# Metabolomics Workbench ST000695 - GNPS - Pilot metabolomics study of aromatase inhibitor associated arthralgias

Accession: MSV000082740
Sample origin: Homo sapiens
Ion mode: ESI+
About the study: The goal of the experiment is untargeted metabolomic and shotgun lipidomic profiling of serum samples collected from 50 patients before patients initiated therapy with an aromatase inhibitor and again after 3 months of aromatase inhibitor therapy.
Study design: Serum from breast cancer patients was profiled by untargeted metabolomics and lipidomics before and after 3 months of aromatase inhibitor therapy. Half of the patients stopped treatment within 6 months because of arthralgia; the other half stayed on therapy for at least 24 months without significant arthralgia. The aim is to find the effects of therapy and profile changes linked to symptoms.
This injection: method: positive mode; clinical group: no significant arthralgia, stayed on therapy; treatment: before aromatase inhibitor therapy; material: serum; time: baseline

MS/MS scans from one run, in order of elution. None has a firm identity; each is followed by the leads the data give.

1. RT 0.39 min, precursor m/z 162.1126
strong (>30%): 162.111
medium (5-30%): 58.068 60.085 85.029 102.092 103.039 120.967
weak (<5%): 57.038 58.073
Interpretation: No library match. No confident formula. Precursor loses C3H9N to 103.039, C2H4O2 to 102.092. Fragments with one fitting formula: 103.039 C4H7O3+, 102.092 C5H12NO+.

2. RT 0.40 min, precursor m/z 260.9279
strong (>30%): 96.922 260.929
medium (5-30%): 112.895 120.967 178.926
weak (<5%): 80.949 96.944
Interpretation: Reads as inorganic or metal-containing ion. Estimated probability 0.80.

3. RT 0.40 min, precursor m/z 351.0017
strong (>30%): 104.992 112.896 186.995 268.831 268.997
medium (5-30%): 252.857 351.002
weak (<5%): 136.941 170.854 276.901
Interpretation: Likely salt cluster ion: C8H12O8Na5+. Estimated probability 0.88.

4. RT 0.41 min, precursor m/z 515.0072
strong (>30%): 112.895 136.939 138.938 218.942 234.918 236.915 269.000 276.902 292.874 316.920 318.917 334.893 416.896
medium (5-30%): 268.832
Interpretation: Reads as inorganic or metal-containing ion. Estimated probability 0.80.

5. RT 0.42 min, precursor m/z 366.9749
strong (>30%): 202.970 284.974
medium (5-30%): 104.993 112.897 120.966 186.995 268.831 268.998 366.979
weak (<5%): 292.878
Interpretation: Reads as inorganic or metal-containing ion. Estimated probability 0.80.

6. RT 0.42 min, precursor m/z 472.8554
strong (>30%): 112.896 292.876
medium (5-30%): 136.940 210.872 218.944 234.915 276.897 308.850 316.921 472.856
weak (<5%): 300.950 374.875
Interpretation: Reads as inorganic or metal-containing ion. Estimated probability 0.80.

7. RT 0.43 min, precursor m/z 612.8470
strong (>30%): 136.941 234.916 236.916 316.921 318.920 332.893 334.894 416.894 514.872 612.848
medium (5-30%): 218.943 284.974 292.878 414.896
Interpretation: Reads as inorganic or metal-containing ion. Estimated probability 0.80.

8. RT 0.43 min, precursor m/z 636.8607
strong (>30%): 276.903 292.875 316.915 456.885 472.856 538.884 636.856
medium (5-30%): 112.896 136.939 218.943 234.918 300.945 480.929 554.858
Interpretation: Reads as inorganic or metal-containing ion. Estimated probability 0.80.

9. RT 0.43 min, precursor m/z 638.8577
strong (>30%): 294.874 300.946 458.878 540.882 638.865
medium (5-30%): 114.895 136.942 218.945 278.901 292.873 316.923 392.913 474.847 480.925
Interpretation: Reads as inorganic or metal-containing ion. Estimated probability 0.80.

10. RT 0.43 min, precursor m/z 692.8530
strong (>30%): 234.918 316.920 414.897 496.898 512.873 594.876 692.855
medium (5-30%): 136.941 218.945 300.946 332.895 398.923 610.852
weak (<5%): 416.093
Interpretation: Reads as inorganic or metal-containing ion. Estimated probability 0.80.

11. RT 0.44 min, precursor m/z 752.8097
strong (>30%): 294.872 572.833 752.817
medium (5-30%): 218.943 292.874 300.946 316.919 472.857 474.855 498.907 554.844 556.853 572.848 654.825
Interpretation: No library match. Formula candidates: C18H8BrCl2N2O22+ (100% of fragment height).

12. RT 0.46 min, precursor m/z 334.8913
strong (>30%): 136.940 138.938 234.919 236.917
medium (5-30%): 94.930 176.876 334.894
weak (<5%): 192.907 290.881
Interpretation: Reads as inorganic or metal-containing ion. Estimated probability 0.80.

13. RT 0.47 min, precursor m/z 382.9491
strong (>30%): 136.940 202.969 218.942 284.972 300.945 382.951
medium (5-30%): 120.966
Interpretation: Reads as inorganic or metal-containing ion. Estimated probability 0.80.

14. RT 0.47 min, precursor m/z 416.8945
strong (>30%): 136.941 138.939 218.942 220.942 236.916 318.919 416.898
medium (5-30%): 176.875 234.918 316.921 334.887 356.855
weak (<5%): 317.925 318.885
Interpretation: Reads as inorganic or metal-containing ion. Estimated probability 0.80.

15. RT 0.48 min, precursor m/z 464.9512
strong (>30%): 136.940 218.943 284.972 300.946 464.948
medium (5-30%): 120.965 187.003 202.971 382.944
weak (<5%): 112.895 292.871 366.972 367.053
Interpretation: Reads as inorganic or metal-containing ion. Estimated probability 0.80.
